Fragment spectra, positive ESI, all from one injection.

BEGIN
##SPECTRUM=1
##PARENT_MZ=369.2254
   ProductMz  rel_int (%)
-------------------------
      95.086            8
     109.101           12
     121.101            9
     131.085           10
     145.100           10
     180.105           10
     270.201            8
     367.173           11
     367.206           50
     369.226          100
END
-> Fragments with one fitting formula: 131.085 C10H11+, 121.101 C9H13+, 109.101 C8H13+, 95.086 C7H11+. Formula: undetermined. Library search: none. It comes off at 4.1 min.

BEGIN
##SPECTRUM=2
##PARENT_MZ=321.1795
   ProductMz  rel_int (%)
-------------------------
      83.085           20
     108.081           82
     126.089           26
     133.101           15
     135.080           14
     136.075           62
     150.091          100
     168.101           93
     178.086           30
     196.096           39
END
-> C17H25N2O4+; most likely C17H24N2O4 as [M+H]+. No structure assigned. Estimated probability 0.86. It comes off at 4.1 min.
Annotated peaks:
  196.096 = C10H14NO3+ loss of C7H11NO
  178.086 = C10H12NO2+ loss of C7H13NO2
  168.101 = C9H14NO2+ loss of C8H11NO2
  150.091 = C9H12NO+ loss of C8H13NO3
  136.075 = C8H10NO+ loss of C9H15NO3
  135.080 = C9H11O+ loss of C8H14N2O3
  133.101 = C10H13+ loss of C7H12N2O4
  108.081 = C7H10N+
  83.085 = C6H11+

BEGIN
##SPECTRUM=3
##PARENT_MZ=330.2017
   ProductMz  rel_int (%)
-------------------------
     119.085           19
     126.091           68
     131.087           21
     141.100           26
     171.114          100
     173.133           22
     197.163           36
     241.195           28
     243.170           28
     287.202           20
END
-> Tentative composition C15H28N3O5+. This scan alone may not settle the call. Estimated probability 0.90. It comes off at 4.1 min.
Annotated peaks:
  243.170 = C12H23N2O3+ loss of C3H5NO2
  173.133 = C13H17+ loss of C2H11N3O5
  171.114 = C8H15N2O2+ loss of C7H13NO3
  126.091 = C7H12NO+
  119.085 = C9H11+

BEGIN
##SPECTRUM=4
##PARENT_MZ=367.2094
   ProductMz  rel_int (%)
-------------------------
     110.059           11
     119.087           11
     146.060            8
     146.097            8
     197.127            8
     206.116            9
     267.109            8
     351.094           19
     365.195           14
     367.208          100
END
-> Formula: undetermined. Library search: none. It comes off at 4.2 min.

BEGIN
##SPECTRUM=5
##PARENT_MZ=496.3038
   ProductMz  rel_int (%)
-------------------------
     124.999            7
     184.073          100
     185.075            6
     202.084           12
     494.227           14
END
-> A weak lead: PC 15:0, C23H46NO8P, [M+H]+. Estimated probability 0.93. It comes off at 4.2 min.
Annotated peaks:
  202.084 = C5H17NO5P+
  184.073 = C5H15NO4P+
  124.999 = C2H6O4P+

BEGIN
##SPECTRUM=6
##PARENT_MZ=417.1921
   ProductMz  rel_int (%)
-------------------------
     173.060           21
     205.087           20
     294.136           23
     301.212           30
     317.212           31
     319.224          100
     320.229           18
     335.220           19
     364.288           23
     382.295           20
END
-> Formula: undetermined. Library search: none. It comes off at 4.3 min.

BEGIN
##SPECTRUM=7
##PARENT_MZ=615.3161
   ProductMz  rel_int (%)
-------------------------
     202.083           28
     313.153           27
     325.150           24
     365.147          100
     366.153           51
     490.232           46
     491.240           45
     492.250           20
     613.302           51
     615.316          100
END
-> [M+Na]+ of C33H44N4O6; best candidate, uncertain: Urobilinogen, CCC1=C(C)C(Cc2[nH]c(Cc3[nH]c(CC4NC(=O)C(C)=C4CC)c(C)c3CCC(=O)O)c(CCC(=O)O)c2C)NC1=O. Likely class: Tetrapyrroles and derivatives. Estimated probability 0.59. It comes off at 4.3 min.
Possible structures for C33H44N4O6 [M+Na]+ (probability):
  Urobilinogen, CCC1=C(C)C(Cc2[nH]c(Cc3[nH]c(CC4NC(=O)C(C)=C4CC)c(C)c3CCC(=O)O)c(CCC(=O)O)c2C)NC1=O: 0.59
  CCC1=C(C)C(Cc2[nH]c(Cc3[nH]c(CC4NC(=O)C(CC)=C4C)c(C)c3CCC(=O)O)c(CCC(=O)O)c2C)NC1=O: 0.05
  none of these: 0.36

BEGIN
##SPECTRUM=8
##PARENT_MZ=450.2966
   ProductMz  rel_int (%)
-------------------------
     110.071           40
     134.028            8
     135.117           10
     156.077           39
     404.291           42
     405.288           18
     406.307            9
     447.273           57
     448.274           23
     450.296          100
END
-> Tentative composition C24H40N3O5+. Estimated probability 0.56. It comes off at 4.4 min.
Annotated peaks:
  450.296 = precursor
  406.307 = C23H40N3O3+ loss of CO2
  404.291 = C23H38N3O3+ loss of CH2O2
  156.077 = C6H10N3O2+
  135.117 = C10H15+
  110.071 = C5H8N3+

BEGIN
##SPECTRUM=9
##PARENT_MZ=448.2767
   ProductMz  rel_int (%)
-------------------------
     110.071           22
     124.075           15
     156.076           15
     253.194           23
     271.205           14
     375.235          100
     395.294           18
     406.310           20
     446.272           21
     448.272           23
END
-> Formula: undetermined. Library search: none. It comes off at 4.5 min.

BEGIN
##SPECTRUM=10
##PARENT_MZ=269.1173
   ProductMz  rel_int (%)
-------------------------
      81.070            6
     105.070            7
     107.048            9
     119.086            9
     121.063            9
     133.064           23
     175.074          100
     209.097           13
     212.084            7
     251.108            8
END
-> The ion is C17H17O3+. This scan alone may not settle the call. Estimated probability 0.98. It comes off at 4.5 min.
Annotated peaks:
  209.097 = C15H13O+ loss of C2H4O2
  175.074 = C11H11O2+ loss of C6H6O
  133.064 = C9H9O+ loss of C8H8O2
  119.086 = C9H11+ loss of C8H6O3
  107.048 = C7H7O+ loss of C10H10O2
  105.070 = C8H9+ loss of C9H8O3
  81.070 = C6H9+ loss of C11H8O3

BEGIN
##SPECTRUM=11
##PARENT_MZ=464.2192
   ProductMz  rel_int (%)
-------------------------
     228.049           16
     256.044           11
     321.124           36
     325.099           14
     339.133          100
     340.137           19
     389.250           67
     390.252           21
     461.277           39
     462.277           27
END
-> Formula: undetermined. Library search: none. It comes off at 4.7 min.

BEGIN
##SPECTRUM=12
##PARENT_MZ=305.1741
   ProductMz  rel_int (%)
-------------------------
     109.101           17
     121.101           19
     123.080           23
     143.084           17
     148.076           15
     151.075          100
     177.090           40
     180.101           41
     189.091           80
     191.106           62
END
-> C18H25O4+; most likely C18H24O4 as [M+H]+. No structure assigned. Estimated probability 0.85. It comes off at 4.9 min.
Possible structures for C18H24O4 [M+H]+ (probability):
  CC(=CCCC1(C)CCc2cc(O)c(C)c(C)c2O1)C(=O)O (in silico): 0.17
  none of these: 0.83
Annotated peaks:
  191.106 = C12H15O2+ loss of C6H10O2
  189.091 = C12H13O2+ loss of C6H12O2
  177.090 = C11H13O2+ loss of C7H12O2
  151.075 = C9H11O2+ loss of C9H14O2
  123.080 = C8H11O+ loss of C10H14O3
  121.101 = C9H13+ loss of C9H12O4
  109.101 = C8H13+ loss of C10H12O4

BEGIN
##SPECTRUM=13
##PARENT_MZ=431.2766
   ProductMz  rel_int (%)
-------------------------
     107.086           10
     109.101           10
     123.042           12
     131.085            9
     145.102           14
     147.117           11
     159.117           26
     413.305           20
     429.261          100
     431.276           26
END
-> Tentative composition C24H40NaO5+. It comes off at 5.0 min.

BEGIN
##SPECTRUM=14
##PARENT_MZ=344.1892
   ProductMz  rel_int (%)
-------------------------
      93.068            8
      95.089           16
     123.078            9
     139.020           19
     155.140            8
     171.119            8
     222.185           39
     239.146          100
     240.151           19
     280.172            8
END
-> Tentative composition C17H30NO4S+. Estimated probability 0.57. It comes off at 5.2 min.
Annotated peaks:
  280.172 = C16H26NOS+ loss of CH2O2 + H2O
  239.146 = C14H23OS+ loss of C3H7NO3
  222.185 = C14H24NO+ loss of C3H6O3S
  171.119 = C10H19S+ loss of C7H11NO4
  139.020 = C7H7OS+

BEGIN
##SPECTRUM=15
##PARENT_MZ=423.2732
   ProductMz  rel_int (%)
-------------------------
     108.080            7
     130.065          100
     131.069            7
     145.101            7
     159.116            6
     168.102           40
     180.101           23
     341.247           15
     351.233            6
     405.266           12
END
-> Tentative composition C24H39O6+. This scan alone may not settle the call. Some main peaks are unassigned, so the spectrum may be mixed. It comes off at 5.2 min.

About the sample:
Source: Mus musculus
Instrument: maXis
Preparation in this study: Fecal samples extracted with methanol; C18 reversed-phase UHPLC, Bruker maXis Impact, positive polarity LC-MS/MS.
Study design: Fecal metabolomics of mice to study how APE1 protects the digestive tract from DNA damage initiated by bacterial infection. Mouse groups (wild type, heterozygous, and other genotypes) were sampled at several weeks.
Run details: extract: methanol; method: C18 RP-UHPLC, positive mode, maXis Impact; material: feces
Project: SEED Mouse Fecal
